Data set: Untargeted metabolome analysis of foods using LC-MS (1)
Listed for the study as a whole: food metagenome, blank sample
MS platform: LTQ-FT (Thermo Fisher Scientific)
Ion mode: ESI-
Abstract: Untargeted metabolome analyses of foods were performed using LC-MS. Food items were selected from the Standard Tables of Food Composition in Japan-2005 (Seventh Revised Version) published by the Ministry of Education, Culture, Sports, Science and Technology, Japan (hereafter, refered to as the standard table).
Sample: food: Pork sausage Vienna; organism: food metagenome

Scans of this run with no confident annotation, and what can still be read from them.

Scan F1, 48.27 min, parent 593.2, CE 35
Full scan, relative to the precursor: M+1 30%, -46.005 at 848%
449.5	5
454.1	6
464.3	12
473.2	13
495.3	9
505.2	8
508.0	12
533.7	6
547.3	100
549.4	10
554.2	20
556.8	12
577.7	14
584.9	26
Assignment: Best ion formula, uncertain: C27H29O15-.

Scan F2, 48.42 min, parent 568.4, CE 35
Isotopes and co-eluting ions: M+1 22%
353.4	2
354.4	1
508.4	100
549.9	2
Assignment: Best ion formula, uncertain: C27H55NO9P-. A better scan would help confirm this.

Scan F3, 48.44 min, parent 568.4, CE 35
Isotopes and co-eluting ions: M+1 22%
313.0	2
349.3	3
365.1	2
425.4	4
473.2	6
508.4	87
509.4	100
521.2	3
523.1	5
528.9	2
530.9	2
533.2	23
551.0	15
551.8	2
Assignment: Best ion formula, uncertain: C27H55NO9P-.

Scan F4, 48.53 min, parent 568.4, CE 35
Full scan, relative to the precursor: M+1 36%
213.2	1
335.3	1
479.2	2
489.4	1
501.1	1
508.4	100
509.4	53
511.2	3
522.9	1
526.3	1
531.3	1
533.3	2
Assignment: Best ion formula, uncertain: C27H55NO9P-. A better scan would help confirm this.

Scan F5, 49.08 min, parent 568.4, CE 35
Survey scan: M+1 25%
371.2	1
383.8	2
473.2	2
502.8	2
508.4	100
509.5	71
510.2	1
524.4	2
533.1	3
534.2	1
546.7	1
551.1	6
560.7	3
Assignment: Best ion formula, uncertain: C27H55NO9P-.

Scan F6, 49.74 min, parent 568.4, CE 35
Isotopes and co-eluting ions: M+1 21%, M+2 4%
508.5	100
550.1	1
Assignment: Best ion formula, uncertain: C27H55NO9P-.

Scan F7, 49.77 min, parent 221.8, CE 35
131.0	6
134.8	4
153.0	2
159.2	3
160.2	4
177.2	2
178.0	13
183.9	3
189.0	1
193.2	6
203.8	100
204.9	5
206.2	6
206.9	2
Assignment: Reads as inorganic or metal-containing ion. (p = 0.65) The spectrum may be mixed.

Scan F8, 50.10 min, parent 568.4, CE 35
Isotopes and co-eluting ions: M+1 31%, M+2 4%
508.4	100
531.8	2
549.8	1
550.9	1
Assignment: Best ion formula, uncertain: C27H55NO9P-. A better scan would help confirm this.

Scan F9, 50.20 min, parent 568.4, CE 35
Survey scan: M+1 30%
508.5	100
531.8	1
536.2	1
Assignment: Best ion formula, uncertain: C27H55NO9P-. A better scan would help confirm this.

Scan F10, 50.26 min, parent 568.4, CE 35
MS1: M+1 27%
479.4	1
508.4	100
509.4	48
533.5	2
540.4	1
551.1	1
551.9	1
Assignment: Best ion formula, uncertain: C27H55NO9P-. A better scan would help confirm this.

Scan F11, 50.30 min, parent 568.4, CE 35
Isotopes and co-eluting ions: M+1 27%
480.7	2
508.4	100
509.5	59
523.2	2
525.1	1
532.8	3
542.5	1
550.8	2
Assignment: Best ion formula, uncertain: C27H55NO9P-. (p = 0.58)

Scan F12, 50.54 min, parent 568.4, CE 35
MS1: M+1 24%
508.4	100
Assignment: Best ion formula, uncertain: C27H55NO9P-. A better scan would help confirm this.

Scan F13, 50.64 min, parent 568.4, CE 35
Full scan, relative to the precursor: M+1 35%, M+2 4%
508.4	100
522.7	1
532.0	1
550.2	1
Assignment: Best ion formula, uncertain: C27H55NO9P-.

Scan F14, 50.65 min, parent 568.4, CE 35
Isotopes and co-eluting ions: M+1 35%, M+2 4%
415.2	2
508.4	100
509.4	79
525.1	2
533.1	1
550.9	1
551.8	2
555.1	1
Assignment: Best ion formula, uncertain: C27H55NO9P-. A better scan would help confirm this.

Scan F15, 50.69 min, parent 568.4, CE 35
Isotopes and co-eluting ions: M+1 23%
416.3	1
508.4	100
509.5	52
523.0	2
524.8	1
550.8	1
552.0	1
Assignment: Best ion formula, uncertain: C27H55NO9P-.

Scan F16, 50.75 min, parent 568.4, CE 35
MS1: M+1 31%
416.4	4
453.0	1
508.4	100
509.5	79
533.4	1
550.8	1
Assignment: Best ion formula, uncertain: C27H55NO9P-.

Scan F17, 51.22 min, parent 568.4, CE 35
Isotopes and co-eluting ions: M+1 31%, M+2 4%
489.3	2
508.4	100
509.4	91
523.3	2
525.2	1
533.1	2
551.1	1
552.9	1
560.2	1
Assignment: Best ion formula, uncertain: C27H55NO9P-.

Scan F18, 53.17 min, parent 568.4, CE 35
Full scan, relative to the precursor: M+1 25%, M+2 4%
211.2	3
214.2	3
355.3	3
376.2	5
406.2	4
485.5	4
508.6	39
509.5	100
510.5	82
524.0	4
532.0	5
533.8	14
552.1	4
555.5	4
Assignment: Best ion formula, uncertain: C27H55NO9P-.

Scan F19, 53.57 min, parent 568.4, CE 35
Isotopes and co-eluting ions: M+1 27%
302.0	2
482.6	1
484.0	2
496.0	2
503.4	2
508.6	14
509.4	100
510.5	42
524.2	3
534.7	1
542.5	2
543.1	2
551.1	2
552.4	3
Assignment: Best ion formula, uncertain: C27H55NO9P-.

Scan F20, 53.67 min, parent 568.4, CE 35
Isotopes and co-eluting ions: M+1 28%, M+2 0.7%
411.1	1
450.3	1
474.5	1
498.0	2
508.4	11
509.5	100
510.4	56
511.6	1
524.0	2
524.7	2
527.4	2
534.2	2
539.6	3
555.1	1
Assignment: Best ion formula, uncertain: C27H55NO9P-.

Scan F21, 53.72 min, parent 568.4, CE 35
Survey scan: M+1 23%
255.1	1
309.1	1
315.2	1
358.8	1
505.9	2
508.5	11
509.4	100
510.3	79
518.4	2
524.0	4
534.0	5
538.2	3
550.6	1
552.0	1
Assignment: Best ion formula, uncertain: C27H55NO9P-. A better scan would help confirm this.

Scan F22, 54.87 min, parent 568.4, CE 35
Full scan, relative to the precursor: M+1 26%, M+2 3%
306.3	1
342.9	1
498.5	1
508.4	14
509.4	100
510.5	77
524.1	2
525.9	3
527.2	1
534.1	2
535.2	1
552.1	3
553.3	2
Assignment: Best ion formula, uncertain: C27H55NO9P-.

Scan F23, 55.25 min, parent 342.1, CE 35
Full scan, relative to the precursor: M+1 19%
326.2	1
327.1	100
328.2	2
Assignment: Best ion formula, uncertain: C19H20NO5-.

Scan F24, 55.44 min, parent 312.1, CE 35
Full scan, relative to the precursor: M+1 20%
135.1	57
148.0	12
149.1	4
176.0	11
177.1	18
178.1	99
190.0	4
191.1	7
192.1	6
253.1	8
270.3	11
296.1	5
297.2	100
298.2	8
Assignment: Best ion formula, uncertain: C18H18NO4-.

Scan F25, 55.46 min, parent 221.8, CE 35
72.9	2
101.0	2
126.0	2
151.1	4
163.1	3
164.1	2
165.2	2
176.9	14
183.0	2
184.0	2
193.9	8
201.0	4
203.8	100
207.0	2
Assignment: Reads as inorganic or metal-containing ion. (p = 0.65) The spectrum may be mixed.

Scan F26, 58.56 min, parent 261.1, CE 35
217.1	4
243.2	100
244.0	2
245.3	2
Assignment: Best ion formula, uncertain: C16H21O3-. A better scan would help confirm this.

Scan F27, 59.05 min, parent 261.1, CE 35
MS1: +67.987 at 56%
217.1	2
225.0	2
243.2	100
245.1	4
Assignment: Best ion formula, uncertain: C16H21O3-. A better scan would help confirm this.

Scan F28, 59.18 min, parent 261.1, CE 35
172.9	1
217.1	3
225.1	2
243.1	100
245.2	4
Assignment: Best ion formula, uncertain: C16H21O3-.

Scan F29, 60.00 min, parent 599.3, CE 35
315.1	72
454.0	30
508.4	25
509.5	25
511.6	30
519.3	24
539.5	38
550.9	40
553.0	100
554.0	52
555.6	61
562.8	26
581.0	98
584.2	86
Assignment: Best ion formula, uncertain: C27H52O12P-.
